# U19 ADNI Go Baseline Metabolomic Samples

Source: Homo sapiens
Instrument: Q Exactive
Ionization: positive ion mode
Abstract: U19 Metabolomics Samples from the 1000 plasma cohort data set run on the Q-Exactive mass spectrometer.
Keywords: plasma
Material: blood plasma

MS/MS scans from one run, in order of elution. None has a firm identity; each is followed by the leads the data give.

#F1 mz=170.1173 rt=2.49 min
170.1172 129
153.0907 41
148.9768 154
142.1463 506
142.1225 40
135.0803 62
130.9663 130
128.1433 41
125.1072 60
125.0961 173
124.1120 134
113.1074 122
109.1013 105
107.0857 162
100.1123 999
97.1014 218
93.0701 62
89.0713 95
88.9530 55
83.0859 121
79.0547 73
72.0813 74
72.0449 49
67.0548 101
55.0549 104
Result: Precursor loses CH3NO to 125.0961, CH2O2 to 124.1120. Assigned ions: 125.0961 C8H13O+, 100.1123 C6H14N+, 97.1014 C7H13+. Likely formula C9H15NO2 ([M+H]+, ion C9H16NO2+).

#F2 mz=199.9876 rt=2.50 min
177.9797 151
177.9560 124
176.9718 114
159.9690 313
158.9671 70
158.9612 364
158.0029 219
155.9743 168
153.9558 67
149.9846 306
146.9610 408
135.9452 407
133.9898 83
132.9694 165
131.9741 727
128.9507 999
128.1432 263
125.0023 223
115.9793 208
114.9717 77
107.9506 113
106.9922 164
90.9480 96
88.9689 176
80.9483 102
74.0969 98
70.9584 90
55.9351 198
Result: Likely inorganic or metal-containing ion.

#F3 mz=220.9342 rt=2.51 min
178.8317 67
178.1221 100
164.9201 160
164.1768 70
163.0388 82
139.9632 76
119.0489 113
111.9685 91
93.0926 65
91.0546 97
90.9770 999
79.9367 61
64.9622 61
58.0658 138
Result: Likely inorganic or metal-containing ion.

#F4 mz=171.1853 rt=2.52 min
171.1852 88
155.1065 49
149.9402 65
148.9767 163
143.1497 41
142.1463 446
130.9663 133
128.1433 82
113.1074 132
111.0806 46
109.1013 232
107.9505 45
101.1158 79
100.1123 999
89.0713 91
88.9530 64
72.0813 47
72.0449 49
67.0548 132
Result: Main product ions: 128.1433 C8H18N+, 113.1074 C6H13N2+, 100.1123 C6H14N+, 67.0548 C5H7+. Likely formula C10H22N2 ([M+H]+, ion C10H23N2+).

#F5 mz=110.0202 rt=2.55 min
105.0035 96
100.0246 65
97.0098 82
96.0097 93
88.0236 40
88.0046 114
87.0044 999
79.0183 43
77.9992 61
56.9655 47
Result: Probably not a sample metabolite as such: magnesium adduct ion, MgC2H4N3O+.

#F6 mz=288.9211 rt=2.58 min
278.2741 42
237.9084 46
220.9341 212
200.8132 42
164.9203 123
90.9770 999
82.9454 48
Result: Likely inorganic or metal-containing ion.

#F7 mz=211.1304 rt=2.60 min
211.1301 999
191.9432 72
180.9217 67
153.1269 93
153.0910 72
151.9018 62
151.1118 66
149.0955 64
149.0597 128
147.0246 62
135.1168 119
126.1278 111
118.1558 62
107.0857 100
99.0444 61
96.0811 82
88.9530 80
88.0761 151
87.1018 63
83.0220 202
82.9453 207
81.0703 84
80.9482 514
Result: Ion formula probably C10H20NaO3+. Another ion of the same compound would help confirm this. Much of the strong signal is not assigned to this ion.

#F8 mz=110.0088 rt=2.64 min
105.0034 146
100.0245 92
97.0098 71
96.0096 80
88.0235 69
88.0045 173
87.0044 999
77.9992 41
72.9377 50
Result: Probably not a sample metabolite as such: magnesium adduct ion, MgC3H4NO2+.

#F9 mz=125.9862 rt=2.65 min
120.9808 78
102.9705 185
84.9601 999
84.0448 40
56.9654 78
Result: Probably not a sample metabolite as such: calcium adduct ion, CaC3H4NO2+.

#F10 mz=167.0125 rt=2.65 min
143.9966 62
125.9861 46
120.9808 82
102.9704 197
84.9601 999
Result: Likely inorganic or metal-containing ion.

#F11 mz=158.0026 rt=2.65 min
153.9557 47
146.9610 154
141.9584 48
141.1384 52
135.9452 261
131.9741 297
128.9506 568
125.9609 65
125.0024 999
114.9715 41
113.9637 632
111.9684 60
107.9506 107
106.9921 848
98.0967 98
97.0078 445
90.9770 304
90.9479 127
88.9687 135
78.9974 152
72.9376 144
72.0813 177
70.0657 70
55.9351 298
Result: Formula: undetermined. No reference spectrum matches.

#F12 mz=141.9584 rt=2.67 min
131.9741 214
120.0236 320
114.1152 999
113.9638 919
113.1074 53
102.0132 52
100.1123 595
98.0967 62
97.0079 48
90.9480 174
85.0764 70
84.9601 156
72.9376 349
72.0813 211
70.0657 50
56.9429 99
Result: Likely inorganic or metal-containing ion.

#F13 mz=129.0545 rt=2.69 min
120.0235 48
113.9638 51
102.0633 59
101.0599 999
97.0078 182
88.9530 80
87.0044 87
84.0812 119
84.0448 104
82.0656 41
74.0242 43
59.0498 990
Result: Precursor loses CO to 101.0599. Small ions: 101.0599 C5H9O2+, 84.0448 C4H6NO+. Formula: undetermined. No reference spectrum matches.

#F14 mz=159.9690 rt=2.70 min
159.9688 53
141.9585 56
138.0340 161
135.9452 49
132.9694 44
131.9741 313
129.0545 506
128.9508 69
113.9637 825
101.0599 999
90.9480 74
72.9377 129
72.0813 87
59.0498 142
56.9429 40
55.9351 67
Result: Likely inorganic or metal-containing ion.

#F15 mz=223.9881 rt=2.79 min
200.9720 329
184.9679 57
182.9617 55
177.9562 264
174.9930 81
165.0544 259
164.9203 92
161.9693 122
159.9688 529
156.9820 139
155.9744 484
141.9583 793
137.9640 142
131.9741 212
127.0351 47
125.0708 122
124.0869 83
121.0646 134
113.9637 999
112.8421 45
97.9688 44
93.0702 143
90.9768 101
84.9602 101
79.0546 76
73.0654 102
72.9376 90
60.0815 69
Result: Likely inorganic or metal-containing ion.

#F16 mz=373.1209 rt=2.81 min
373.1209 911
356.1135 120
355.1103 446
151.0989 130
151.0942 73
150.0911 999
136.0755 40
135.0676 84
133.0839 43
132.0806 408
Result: Precursor loses H2O to 355.1103. [M+H]+ of C19H20N2O4S, probably Hydroxypioglitazone, CC(O)c1ccc(CCOc2ccc(CC3SC(=O)NC3=O)cc2)nc1. Likely class: Phenol ethers.
Ranked candidates for C19H20N2O4S [M+H]+: Hydroxypioglitazone, CC(O)c1ccc(CCOc2ccc(CC3SC(=O)NC3=O)cc2)nc1: 0.83; CCc1ccc(C(O)COc2ccc(CC3SC(=O)NC3=O)cc2)nc1: 0.06; not listed: 0.11

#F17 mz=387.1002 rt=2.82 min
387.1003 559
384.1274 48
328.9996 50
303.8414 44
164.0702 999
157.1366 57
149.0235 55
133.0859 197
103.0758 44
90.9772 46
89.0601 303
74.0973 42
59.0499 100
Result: Ion formula probably C19H19N2O5S+. Likely class: Phenol ethers.
Ranked candidates for C19H18N2O5S [M+H]+: O=C(O)Cc1ccc(CCOc2ccc(CC3SC(=O)NC3=O)cc2)nc1: 0.21; not listed: 0.79

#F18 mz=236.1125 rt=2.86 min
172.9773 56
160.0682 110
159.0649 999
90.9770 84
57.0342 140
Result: Main product ions: 159.0649 C7H11O4+, 57.0342 C3H5O+. [M+NH4]+ of C9H14O6, probably triacetin, CC(=O)OCC(COC(C)=O)OC(C)=O.
Ranked candidates for C9H14O6 [M+NH4]+: triacetin, CC(=O)OCC(COC(C)=O)OC(C)=O: 0.88; not listed: 0.12

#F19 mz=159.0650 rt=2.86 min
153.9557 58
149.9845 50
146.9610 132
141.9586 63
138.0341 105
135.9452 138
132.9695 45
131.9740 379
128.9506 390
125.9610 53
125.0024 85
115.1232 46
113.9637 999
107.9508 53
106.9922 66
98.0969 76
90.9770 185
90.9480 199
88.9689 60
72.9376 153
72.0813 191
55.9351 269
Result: Ion formula probably C7H11O4+. May be an in-source fragment. Much of the strong signal is not assigned to this ion.
